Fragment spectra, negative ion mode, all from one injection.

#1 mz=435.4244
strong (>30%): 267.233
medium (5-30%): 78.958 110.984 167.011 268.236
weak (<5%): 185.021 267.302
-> Ranked ion formulas (unconfirmed): C29H55O2- (42% of fragment height). The spectrum may be mixed. tR 633 s. Collision energy 40.

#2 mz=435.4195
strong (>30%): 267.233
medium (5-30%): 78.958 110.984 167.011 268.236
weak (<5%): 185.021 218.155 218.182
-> Ranked ion formulas (unconfirmed): C29H55O2- (39% of fragment height). Top candidate: [M-H]- of C29H56O2. The spectrum may be mixed. tR 632 s. Collision energy 40.

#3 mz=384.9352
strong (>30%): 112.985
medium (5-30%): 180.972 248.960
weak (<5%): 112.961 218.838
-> Probably not a sample metabolite as such: salt cluster ion, C6O6F9Na2-. Estimated probability 0.96. tR 633 s. Collision energy 40.

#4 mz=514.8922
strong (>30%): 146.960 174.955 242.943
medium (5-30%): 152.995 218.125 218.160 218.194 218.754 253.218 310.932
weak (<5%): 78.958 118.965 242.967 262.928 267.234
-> Likely inorganic or metal-containing ion. Estimated probability 0.80. tR 632 s. Collision energy 40.

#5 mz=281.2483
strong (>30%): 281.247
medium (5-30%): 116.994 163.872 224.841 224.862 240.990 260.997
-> Ion formula C18H33O2-; adduct and structure open. tR 632 s. Collision energy 40.

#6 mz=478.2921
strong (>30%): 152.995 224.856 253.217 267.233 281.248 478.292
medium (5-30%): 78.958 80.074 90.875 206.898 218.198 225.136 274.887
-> Ion C23H45NO7P-, likely [M-H]- of C23H46NO7P; structure open. Class: Glycerophospholipids. Estimated probability 0.94. The spectrum may be mixed. tR 633 s. Collision energy 40.
Fragment ions: 78.958 O3P-; 152.995 C3H6O5P-; 253.217 C16H29O2-; 267.233 C17H31O2-; 281.248 C18H33O2-; 478.292 C23H45NO7P- precursor

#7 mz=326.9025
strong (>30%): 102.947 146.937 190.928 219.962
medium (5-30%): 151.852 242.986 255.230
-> Likely inorganic or metal-containing ion. This scan alone may not settle the call. Estimated probability 0.78. tR 633 s. Collision energy 40.

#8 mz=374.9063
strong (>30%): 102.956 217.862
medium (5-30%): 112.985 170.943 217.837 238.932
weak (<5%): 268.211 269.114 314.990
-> Likely inorganic or metal-containing ion. Estimated probability 0.80. tR 632 s. Collision energy 40.

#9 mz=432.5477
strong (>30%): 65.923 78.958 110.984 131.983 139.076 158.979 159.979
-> Likely inorganic or metal-containing ion. Estimated probability 0.65. The spectrum may be mixed. tR 632 s. Collision energy 40.

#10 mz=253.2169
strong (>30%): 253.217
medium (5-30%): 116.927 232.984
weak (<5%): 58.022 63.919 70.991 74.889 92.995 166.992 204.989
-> Ion formula C16H29O2-; adduct and structure open. Possibly formed in the source. tR 632 s. Collision energy 40.

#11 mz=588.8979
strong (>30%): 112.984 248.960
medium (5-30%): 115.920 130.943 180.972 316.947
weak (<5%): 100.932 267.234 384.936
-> Likely inorganic or metal-containing ion. Estimated probability 0.80. tR 633 s. Collision energy 40.

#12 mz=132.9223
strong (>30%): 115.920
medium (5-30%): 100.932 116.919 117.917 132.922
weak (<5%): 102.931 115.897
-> Likely inorganic or metal-containing ion. This scan alone may not settle the call. Estimated probability 0.71. tR 633 s. Collision energy 40.

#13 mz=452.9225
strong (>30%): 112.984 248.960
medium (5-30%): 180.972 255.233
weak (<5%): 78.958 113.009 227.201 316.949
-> Likely inorganic or metal-containing ion. Estimated probability 0.80. tR 632 s. Collision energy 40.

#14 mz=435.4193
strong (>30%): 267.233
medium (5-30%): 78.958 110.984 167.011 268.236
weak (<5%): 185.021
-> Ranked ion formulas (unconfirmed): C29H55O2- (43% of fragment height). Top candidate: [M-H]- of C29H56O2. The spectrum may be mixed. tR 633 s. Collision energy 40.

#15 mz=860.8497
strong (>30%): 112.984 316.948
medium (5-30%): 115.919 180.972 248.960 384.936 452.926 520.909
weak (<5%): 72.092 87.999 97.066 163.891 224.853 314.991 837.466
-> Probably not a sample metabolite as such: salt cluster ion, C13H9O22F6Na10-. Estimated probability 0.63. tR 633 s. Collision energy 40.

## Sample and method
Organism: Edwardsiella tarda
Acquired on: Agilent 6470A
Preparation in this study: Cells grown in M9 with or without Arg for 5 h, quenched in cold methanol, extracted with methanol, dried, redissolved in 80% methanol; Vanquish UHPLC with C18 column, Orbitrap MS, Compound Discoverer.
Strain: ATCC 15947
Time: 5 h
Treatment: exogenous L-arginine
Medium: M9 minimal medium
Material: Bacterial cells
Data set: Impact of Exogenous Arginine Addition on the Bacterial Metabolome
